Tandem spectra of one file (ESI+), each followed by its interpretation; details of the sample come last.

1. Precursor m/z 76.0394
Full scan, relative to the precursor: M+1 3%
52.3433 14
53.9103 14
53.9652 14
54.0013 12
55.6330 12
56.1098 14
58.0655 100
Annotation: Best ion formula, uncertain: C2H6NO2+. Some main peaks are unassigned, so the spectrum may be mixed. It comes off at 27.4 min. Collision energy 53.

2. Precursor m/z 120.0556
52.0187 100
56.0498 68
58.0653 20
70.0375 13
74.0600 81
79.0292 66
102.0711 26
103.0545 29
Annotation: The ion is C6H6N3+. A better scan would help confirm this. The spectrum may be mixed. It comes off at 27.4 min. Collision energy 53.

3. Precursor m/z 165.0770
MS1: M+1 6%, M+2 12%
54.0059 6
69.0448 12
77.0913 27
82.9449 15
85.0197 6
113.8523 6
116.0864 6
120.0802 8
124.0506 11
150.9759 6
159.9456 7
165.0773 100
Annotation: The ion is C7H9N4O+. A better scan would help confirm this. It comes off at 27.5 min. Collision energy 53.

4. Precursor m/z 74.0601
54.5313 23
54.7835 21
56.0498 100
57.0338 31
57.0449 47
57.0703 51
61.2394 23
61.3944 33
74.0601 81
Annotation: C3H8NO+; most likely C3H7NO as [M+H]+. No structure assigned. The spectrum may be mixed. It comes off at 27.5 min. Collision energy 53.

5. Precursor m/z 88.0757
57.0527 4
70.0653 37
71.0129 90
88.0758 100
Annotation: C4H10NO+; most likely C4H9NO as [M+H]+. No structure assigned. The spectrum may be mixed. It comes off at 27.5 min. Collision energy 53.

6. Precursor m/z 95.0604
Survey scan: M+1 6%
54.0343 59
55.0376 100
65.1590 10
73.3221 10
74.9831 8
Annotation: Best ion formula, uncertain: C5H7N2+. Some main peaks are unassigned, so the spectrum may be mixed. It comes off at 27.4 min. Collision energy 53.

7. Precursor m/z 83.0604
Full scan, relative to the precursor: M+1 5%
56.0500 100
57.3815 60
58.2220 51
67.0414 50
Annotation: C4H7N2+; most likely C4H6N2 as [M+H]+. No structure assigned. A better scan would help confirm this. Confidence 0.76. It comes off at 27.6 min. Collision energy 53.
Peaks: m/z 56.0500 C3H6N+
Structure candidates for C4H6N2 [M+H]+, most likely first: Fomepizole, Cc1cn[nH]c1 (15%) | 1-Methylimidazole, Cn1ccnc1 (3%) | other (82%)

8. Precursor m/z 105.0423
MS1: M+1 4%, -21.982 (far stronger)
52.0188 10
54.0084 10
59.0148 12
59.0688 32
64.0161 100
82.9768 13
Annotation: Best ion formula, uncertain: C4H6N2Na+. A better scan would help confirm this. Confidence 0.75. It comes off at 27.6 min. Collision energy 53.
Peaks: m/z 64.0161 C2H3NNa+ | m/z 52.0188 C3H2N+

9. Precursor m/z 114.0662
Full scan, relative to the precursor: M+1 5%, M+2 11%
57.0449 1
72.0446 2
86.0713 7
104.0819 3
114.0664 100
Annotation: Likely Creatinine, CN1CC(=O)NC1=N (C4H7N3O, [M+H]+). Confidence 0.71. It comes off at 27.5 min. Collision energy 53.
Peaks: m/z 114.0664 C4H8N3O+ (precursor) | m/z 86.0713 C3H8N3+ | m/z 72.0446 C3H6NO+ | m/z 57.0449 C2H5N2+
Structure candidates, most likely first: Creatinine, CN1CC(=O)NC1=N as [M+H]+ (71%) | Creatine, CN(CC(=O)O)C(=N)N as [M+H-H2O]+ (5%) | other (24%)

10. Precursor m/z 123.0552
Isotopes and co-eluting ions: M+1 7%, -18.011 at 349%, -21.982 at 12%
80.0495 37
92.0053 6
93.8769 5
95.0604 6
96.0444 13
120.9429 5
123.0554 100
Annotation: Likely Nicotinamide, NC(=O)c1cccnc1 (C6H6N2O, [M+H]+). Confidence 0.88. It comes off at 27.5 min. Collision energy 53.
Peaks: m/z 123.0554 C6H7N2O+ (precursor) | m/z 96.0444 C5H6NO+ | m/z 95.0604 C5H7N2+ | m/z 80.0495 C5H6N+
Structure candidates for C6H6N2O [M+H]+, most likely first: Nicotinamide, NC(=O)c1cccnc1 (88%) | Isonicotinamide, NC(=O)c1ccncc1 (4%) | other (8%)

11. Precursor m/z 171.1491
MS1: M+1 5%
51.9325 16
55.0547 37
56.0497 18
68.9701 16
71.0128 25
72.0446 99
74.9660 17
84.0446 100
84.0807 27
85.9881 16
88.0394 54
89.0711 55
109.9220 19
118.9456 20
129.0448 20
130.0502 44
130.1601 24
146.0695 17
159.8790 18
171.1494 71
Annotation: C9H19N2O+; most likely C9H18N2O as [M+H]+. No structure assigned. A better scan would help confirm this. Confidence 0.80. It comes off at 27.4 min. Collision energy 53.
Peaks: m/z 171.1494 C9H19N2O+ (precursor) | m/z 89.0711 C3H9N2O+ | m/z 84.0807 C5H10N+ | m/z 84.0446 C4H6NO+ | m/z 72.0446 C3H6NO+ | m/z 56.0497 C3H6N+ | m/z 55.0547 C4H7+
Structure candidates for C9H18N2O [M+H]+, most likely first: 3-Cyclohexyl-1,1-dimethylurea, CN(C)C(=O)NC1CCCCC1 (31%) | N,N,4,4,6-pentamethyl-5,6-dihydro-1,3-oxazin-2-amine, CC1CC(C)(C)N=C(N(C)C)O1 (3%) | other (66%)

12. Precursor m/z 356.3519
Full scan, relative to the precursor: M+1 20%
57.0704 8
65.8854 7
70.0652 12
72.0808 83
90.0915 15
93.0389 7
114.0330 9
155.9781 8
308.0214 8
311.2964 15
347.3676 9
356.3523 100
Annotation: C22H46NO2+; most likely C22H45NO2 as [M+H]+. No structure assigned. A better scan would help confirm this. Confidence 0.85. It comes off at 27.4 min. Collision energy 53.
Peaks: m/z 356.3523 C22H46NO2+ (precursor) | m/z 90.0915 C4H12NO+ | m/z 72.0808 C4H10N+ | m/z 70.0652 C4H8N+ | m/z 57.0704 C4H9+
Structure candidates for C22H45NO2 [M+H]+, most likely first: 2-(dimethylamino)ethyl octadecanoate, CCCCCCCCCCCCCCCCCC(=O)OCCN(C)C (15%) | other (85%)

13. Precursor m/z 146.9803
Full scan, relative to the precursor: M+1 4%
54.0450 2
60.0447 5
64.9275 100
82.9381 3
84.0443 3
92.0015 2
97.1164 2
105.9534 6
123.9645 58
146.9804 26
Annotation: Reads as inorganic or metal-containing ion. Confidence 0.80. It comes off at 27.5 min. Collision energy 53.

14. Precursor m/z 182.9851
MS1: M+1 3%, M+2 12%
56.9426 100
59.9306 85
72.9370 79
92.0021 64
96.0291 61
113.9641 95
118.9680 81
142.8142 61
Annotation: Reads as inorganic or metal-containing ion. Confidence 0.80. It comes off at 27.5 min. Collision energy 53.

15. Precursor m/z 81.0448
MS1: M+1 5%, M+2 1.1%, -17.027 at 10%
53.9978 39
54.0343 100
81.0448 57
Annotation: Best ion formula, uncertain: C4H5N2+. Confidence 0.77. It comes off at 27.5 min. Collision energy 53.
Peaks: m/z 81.0448 C4H5N2+ (precursor) | m/z 54.0343 C3H4N+
Structure candidates for C4H4N2 [M+H]+, most likely first: Pyrimidine, c1cncnc1 (35%) | Pyrazine, c1cnccn1 (8%) | Pyridazine, c1ccnnc1 (4%) | other (53%)

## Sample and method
Acquired on: Thermo Q Exactive Orbitrap
Study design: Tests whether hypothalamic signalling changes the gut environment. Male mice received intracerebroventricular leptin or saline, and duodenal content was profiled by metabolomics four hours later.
Run details: run type: pooled QC; sample source: Quality Control; treatment group: Quality Control; chromatography: HILIC; Merck SeQuant ZIC-HILIC (150 x 2.1 mm, 5 µm)
Dataset: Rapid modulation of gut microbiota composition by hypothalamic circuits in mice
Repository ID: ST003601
